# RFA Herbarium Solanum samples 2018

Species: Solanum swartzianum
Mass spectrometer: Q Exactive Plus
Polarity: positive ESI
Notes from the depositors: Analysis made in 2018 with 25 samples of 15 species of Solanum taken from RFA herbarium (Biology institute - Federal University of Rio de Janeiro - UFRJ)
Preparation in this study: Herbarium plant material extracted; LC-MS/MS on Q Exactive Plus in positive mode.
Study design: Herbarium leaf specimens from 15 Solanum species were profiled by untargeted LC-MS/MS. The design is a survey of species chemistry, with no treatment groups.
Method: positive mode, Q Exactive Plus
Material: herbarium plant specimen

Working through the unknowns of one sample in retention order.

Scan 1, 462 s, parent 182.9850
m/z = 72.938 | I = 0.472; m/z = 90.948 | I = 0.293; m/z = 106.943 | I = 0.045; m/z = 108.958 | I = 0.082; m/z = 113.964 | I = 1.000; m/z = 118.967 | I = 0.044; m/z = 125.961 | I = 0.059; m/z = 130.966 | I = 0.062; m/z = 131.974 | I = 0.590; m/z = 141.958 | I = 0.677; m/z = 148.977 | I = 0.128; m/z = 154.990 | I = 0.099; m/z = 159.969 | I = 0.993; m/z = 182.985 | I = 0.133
Reads as inorganic or metal-containing ion. Estimated probability 0.80.

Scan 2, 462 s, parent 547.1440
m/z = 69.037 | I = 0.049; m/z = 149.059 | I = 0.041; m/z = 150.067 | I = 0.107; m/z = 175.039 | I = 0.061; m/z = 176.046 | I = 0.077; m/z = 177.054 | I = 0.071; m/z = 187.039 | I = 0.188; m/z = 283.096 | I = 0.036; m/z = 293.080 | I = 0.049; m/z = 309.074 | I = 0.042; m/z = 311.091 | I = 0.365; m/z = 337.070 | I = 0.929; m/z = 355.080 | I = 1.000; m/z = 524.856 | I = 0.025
Likely formula C26H26O13 ([M+H]+, ion C26H27O13+). Estimated probability 0.85.
Peaks: m/z 355.080 C19H15O7+ | m/z 337.070 C19H13O6+ | m/z 311.091 C18H15O5+ | m/z 293.080 C18H13O4+ | m/z 187.039 C11H7O3+ | m/z 177.054 C10H9O3+ | m/z 175.039 C10H7O3+ | m/z 150.067 C9H10O2+• | m/z 149.059 C9H9O2+

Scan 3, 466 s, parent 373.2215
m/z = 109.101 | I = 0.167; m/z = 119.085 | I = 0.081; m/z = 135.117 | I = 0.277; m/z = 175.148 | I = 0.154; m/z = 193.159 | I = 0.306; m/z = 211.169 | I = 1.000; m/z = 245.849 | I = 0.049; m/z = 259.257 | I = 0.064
Tentatively CC1=C(CCC(C)OC2OC(CO)C(O)C(O)C2O)C(C)(C)CC(=O)C1 or a related isomer (C19H32O7, [M+H]+). Likely class: Fatty Acyls. Estimated probability 0.54.
Candidates for C19H32O7 [M+H]+, with the chance of each: CC1=C(CCC(C)OC2OC(CO)C(O)C(O)C2O)C(C)(C)CC(=O)C1 (0.54) | not listed (0.46)
Peaks: m/z 211.169 C13H23O2+ | m/z 193.159 C13H21O+ | m/z 175.148 C13H19+ | m/z 135.117 C10H15+ | m/z 119.085 C9H11+ | m/z 109.101 C8H13+

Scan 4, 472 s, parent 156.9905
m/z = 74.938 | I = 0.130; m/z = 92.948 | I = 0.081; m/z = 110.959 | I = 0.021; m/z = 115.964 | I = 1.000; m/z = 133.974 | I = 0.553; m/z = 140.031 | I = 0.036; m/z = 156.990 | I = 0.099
Reads as inorganic or metal-containing ion. Estimated probability 0.80.

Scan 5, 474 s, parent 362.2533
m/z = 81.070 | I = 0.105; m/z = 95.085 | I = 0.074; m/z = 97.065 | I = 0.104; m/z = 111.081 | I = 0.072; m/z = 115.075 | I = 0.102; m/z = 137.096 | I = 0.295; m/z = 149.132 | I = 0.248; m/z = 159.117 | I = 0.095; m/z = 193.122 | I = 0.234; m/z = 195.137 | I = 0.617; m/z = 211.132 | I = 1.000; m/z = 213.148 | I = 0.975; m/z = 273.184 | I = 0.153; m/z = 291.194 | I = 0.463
Likely formula C18H32O6 ([M+NH4]+, ion C18H36NO6+). This scan alone may not settle the call. Estimated probability 0.85.
Peaks: m/z 291.194 C18H27O3+ (H9NO3 lost) | m/z 273.184 C18H25O2+ (H11NO4 lost) | m/z 213.148 C12H21O3+ | m/z 195.137 C12H19O2+ | m/z 193.122 C12H17O2+ | m/z 159.117 C12H15+ | m/z 149.132 C11H17+ | m/z 137.096 C9H13O+ | m/z 115.075 C6H11O2+ | m/z 111.081 C7H11O+ | m/z 97.065 C6H9O+ | m/z 95.085 C7H11+ | m/z 81.070 C6H9+

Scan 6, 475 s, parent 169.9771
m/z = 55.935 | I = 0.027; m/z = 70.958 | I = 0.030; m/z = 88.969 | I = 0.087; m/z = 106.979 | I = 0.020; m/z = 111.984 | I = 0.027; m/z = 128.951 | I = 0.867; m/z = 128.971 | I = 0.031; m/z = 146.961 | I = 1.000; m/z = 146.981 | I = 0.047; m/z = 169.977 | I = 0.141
Reads as inorganic or metal-containing ion. Estimated probability 0.80.

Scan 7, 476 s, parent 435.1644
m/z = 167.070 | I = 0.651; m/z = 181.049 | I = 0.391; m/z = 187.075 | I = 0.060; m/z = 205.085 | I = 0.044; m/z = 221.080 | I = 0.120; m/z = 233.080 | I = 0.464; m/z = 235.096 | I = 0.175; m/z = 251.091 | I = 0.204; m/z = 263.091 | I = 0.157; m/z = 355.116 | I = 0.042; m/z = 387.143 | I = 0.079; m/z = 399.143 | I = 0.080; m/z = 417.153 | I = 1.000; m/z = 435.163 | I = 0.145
Tentatively Ciwujiatone, COc1cc(C(=O)C2COC(c3cc(OC)c(O)c(OC)c3)C2CO)cc(OC)c1O or a related isomer (C22H26O9, [M+H]+). Likely class: Furanoid lignans. Estimated probability 0.52.
Candidates for C22H26O9 [M+H]+, with the chance of each: Ciwujiatone, COc1cc(C(=O)C2COC(c3cc(OC)c(O)c(OC)c3)C2CO)cc(OC)c1O (0.39) | COc1cc(C2OCC3C2COC3(O)c2cc(OC)c(O)c(OC)c2)cc(OC)c1O (in silico) (0.03) | not listed (0.58)
Peaks: m/z 435.163 precursor | m/z 417.153 C22H25O8+ (H2O lost) | m/z 399.143 C22H23O7+ (2 H2O lost) | m/z 387.143 C21H23O7+ (CH4O2 lost) | m/z 355.116 C20H19O6+ (C2H8O3 lost) | m/z 263.091 C14H15O5+ | m/z 251.091 C13H15O5+ | m/z 235.096 C13H15O4+ | m/z 233.080 C13H13O4+ | m/z 221.080 C12H13O4+ | m/z 205.085 C12H13O3+ | m/z 187.075 C12H11O2+ | m/z 181.049 C9H9O4+ | m/z 167.070 C9H11O3+

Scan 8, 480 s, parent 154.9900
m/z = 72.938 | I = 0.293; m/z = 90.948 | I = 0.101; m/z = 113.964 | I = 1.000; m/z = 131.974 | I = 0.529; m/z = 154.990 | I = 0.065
Reads as inorganic or metal-containing ion. Estimated probability 0.80.

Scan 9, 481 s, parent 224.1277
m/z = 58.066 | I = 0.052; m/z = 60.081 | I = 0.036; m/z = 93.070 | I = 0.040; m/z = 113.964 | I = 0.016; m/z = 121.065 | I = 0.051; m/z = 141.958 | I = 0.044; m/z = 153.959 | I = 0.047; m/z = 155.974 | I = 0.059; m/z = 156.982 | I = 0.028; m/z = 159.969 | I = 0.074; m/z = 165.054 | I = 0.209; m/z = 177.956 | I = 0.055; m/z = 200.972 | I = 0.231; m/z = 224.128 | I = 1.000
Ion formula probably C12H18NO3+.

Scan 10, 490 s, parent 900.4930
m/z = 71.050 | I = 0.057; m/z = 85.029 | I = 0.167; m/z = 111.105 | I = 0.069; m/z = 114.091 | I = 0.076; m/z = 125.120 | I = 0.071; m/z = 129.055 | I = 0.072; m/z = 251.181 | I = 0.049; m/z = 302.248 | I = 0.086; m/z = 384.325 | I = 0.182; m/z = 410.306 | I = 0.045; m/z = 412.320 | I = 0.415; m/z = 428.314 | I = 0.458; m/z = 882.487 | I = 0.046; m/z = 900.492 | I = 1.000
Ion formula probably C45H74NO17+. This ion alone may not settle the call. Estimated probability 0.81.
Peaks: m/z 900.492 precursor | m/z 412.320 C27H42NO2+ | m/z 384.325 C26H42NO+ | m/z 302.248 C20H32NO+ | m/z 129.055 C6H9O3+ | m/z 114.091 C6H12NO+ | m/z 85.029 C4H5O2+ | m/z 71.050 C4H7O+

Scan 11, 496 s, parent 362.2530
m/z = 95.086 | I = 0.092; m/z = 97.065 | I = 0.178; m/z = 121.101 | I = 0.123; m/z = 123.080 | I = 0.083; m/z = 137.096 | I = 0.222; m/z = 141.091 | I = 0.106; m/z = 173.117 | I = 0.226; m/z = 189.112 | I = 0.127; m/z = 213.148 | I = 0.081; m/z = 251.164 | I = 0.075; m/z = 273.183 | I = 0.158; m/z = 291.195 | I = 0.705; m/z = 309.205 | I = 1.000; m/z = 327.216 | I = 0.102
Tentatively delta14-9-PhytoF, CCC(O)C=CC(O)C1CC(O)C(CCCCCCCC(=O)O)O1 or a related isomer (C18H32O6, [M+NH4]+). Estimated probability 0.56.
Candidates for C18H32O6 [M+NH4]+, with the chance of each: delta14-10-PhytoF, CCC(O)C=CC1OC(C(O)CCCCCCCC(=O)O)CC1O (0.13) | delta14-9-PhytoF, CCC(O)C=CC(O)C1CC(O)C(CCCCCCCC(=O)O)O1 (0.09) | delta10-13-PhytoF, CCC1OC(C(O)C=CC(O)CCCCCCCC(=O)O)CC1O (0.04) | FA 18:2+4O, CCC(O)C1CC(O)C(C=CC(O)CCCCCCCC(=O)O)O1 (0.04) | not listed (0.70)
Peaks: m/z 327.216 C18H31O5+ (H2O + NH3 lost) | m/z 309.205 C18H29O4+ (2 H2O + NH3 lost) | m/z 291.195 C18H27O3+ (H9NO3 lost) | m/z 251.164 C15H23O3+ | m/z 213.148 C12H21O3+ | m/z 189.112 C9H17O4+ | m/z 173.117 C9H17O3+ | m/z 141.091 C8H13O2+ | m/z 137.096 C9H13O+ | m/z 123.080 C8H11O+ | m/z 121.101 C9H13+ | m/z 97.065 C6H9O+ | m/z 95.086 C7H11+

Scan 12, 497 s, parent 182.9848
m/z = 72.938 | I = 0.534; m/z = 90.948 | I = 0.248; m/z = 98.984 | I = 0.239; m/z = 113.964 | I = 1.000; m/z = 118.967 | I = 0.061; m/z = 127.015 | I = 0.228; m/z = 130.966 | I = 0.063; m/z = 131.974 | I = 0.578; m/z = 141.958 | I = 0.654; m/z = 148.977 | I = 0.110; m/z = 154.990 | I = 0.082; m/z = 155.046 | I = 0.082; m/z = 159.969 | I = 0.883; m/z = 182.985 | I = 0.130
Reads as inorganic or metal-containing ion. Estimated probability 0.80.

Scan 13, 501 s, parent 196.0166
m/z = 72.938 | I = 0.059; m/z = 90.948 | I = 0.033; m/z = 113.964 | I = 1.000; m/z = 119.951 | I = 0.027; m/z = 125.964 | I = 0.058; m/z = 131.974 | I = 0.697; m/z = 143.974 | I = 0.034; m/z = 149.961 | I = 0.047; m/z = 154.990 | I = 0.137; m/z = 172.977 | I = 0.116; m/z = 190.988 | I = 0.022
Reads as inorganic or metal-containing ion. Estimated probability 0.80.

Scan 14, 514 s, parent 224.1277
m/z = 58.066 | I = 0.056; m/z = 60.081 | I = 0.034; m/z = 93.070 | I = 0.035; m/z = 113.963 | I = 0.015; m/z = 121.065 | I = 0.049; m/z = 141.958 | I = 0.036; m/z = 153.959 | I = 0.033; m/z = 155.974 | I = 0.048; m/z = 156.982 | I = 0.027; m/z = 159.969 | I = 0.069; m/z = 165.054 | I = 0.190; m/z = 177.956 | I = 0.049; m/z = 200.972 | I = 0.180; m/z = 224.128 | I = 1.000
Ion formula probably C12H18NO3+.

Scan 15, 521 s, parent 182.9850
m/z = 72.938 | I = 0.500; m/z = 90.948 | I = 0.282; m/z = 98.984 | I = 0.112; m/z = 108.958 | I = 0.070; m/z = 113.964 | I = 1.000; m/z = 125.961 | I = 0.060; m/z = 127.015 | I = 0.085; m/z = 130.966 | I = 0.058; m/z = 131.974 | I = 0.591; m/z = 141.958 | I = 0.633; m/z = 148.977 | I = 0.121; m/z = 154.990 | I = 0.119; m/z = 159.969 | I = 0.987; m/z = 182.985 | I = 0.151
Reads as inorganic or metal-containing ion. Estimated probability 0.80.

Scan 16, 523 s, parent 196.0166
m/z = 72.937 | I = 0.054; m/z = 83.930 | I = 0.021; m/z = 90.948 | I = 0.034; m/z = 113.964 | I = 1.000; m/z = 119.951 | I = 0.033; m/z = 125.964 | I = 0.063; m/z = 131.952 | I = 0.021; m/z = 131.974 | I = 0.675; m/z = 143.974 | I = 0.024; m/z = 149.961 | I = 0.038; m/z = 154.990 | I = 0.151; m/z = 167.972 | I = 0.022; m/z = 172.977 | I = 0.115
Reads as inorganic or metal-containing ion. Estimated probability 0.80.

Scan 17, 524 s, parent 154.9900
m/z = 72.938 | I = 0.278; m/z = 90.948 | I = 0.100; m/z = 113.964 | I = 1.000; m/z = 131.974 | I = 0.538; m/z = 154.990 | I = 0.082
Reads as inorganic or metal-containing ion. Estimated probability 0.80.

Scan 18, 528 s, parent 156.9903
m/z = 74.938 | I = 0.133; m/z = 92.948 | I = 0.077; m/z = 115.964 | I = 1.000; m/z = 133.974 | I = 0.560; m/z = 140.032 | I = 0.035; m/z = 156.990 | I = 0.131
Reads as inorganic or metal-containing ion. Estimated probability 0.80.

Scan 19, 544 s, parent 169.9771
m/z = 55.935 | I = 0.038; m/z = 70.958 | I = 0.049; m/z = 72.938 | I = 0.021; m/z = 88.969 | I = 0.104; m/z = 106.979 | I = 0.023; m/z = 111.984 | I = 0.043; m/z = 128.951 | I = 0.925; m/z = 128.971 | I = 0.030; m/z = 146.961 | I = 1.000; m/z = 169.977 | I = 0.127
Reads as inorganic or metal-containing ion. Estimated probability 0.80.

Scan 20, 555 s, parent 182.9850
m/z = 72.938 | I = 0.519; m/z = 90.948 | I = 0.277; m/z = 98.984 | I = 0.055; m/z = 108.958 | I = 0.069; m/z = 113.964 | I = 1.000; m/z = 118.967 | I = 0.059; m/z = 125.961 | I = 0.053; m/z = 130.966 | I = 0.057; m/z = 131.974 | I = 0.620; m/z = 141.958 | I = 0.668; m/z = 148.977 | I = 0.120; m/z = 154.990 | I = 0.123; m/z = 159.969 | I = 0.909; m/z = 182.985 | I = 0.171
Reads as inorganic or metal-containing ion. Estimated probability 0.80.

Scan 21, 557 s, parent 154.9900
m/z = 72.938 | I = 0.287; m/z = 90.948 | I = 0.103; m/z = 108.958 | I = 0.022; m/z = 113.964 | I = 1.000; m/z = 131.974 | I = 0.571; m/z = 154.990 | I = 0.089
Reads as inorganic or metal-containing ion. Estimated probability 0.80.

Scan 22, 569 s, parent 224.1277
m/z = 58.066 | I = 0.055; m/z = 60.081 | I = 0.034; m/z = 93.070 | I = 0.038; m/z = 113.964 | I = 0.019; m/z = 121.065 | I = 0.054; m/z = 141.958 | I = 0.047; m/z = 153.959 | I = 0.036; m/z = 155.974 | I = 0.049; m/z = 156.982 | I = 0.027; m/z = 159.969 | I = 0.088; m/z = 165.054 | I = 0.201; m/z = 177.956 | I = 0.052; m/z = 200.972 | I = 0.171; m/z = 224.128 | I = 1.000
Ion formula probably C12H18NO3+.

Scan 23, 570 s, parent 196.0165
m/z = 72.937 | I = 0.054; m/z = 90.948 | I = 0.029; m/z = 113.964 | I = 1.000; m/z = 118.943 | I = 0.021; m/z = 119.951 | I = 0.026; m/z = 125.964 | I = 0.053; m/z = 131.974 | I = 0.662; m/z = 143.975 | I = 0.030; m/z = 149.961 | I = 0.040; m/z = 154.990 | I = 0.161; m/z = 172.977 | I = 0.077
Reads as inorganic or metal-containing ion. Estimated probability 0.80.

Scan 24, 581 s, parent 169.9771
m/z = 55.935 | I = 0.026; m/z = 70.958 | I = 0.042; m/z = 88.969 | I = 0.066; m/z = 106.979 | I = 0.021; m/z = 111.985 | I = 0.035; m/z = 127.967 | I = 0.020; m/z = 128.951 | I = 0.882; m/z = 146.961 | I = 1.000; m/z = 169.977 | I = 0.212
Reads as inorganic or metal-containing ion. Estimated probability 0.80.

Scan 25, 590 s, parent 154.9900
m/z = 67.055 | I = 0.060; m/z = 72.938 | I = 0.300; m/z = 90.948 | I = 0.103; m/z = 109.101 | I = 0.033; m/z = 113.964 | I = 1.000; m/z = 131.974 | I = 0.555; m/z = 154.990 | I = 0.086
Reads as inorganic or metal-containing ion. Estimated probability 0.80.

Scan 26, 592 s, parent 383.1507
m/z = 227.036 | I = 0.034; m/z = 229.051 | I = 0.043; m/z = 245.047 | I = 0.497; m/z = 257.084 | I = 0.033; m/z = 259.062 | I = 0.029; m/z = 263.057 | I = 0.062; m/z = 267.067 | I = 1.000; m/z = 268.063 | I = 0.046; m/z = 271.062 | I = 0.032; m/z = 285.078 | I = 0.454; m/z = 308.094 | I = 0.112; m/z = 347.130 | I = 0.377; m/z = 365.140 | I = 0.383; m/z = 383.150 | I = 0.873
Precursor loses H2O to 365.140, 2 H2O to 347.130. Candidate ion formulas, none certain: C21H24N2O3P+ (score 0.56, explains 83%); C20H20FN4O3+ (score 0.26, explains 88%); C23H19N4O2+ (score 0.10, explains 86%). Top candidate: [M+H]+ of C21H23N2O3P.

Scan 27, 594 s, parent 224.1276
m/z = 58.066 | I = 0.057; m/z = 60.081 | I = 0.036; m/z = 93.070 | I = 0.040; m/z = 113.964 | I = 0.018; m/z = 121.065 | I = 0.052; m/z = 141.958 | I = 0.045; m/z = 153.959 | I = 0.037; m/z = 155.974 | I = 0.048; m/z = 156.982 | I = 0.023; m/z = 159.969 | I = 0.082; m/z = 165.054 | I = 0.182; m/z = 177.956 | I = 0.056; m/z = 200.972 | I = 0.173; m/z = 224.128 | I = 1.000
Ion formula probably C12H18NO3+.

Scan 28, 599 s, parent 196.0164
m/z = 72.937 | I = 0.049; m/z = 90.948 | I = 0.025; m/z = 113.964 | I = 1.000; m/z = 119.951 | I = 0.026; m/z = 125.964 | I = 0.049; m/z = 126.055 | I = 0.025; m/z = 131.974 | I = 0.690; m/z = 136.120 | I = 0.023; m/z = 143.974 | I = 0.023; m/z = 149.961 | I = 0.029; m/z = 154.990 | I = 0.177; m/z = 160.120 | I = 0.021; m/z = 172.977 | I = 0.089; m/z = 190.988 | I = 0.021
Reads as inorganic or metal-containing ion. Estimated probability 0.80.

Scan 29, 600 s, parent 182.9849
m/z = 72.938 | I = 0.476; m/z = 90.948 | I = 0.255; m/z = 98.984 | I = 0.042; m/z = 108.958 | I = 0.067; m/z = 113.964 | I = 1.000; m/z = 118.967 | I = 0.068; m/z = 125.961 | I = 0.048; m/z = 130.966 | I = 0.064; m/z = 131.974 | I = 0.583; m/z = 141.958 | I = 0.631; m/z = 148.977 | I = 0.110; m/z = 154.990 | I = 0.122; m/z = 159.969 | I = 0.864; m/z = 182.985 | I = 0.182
Reads as inorganic or metal-containing ion. Estimated probability 0.80.
